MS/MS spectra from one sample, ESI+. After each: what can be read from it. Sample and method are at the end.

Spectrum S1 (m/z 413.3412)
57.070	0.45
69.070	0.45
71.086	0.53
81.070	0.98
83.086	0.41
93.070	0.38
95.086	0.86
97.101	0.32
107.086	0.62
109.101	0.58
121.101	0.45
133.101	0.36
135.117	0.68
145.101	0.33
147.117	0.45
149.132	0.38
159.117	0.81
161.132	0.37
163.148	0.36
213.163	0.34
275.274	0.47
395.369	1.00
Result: Assigned ions: 95.086 C7H11+, 81.070 C6H9+. Composition C28H45O2+; not identified further. (p = 1.00). RT = 416 s.
Ranked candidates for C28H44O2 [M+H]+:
1alpha-hydroxyvitamin D2, C=C1C(=CC=C2CCCC3(C)C2CCC3C(C)C=CC(C)C(C)C)CC(O)CC1O (0.11)
CC(C)CC=CC(C)C1CCC2C3CC=C4CC(OC=O)CCC4(C)C3CCC12C (0.05)
something else (0.84)

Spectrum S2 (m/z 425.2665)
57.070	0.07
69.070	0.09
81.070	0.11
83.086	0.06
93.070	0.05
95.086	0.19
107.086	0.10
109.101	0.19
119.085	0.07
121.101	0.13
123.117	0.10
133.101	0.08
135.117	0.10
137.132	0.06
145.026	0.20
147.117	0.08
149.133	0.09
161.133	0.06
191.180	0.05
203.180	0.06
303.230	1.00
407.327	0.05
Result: Fragments: 303.230 C18H32NaO2+, 145.026 C7H6NaO2+. Likely formula C25H38O4 ([M+Na]+, ion C25H38NaO4+). (p = 0.78). RT = 407 s

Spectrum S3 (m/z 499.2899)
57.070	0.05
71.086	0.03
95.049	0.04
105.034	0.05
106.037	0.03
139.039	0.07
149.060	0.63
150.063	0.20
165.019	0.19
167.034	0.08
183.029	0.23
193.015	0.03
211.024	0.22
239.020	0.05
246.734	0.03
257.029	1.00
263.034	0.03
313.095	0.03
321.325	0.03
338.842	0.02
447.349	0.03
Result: Small ions: 139.039 C7H7O3+, 57.070 C4H9+. RT = 414 s

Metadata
Organism: Homo sapiens
Mass spectrometer: Q Exactive
Preparation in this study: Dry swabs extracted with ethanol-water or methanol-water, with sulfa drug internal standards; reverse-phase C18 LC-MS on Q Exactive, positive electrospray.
This injection: material: saliva swab; extract: methanol-water (4:1); time: day 24; treatment: bacteriophage therapy with antibiotics; method: C18 reverse phase, positive ESI, Q Exactive; clinical group: Staphylococcus aureus device infection
Title: Bacteriophage
MassIVE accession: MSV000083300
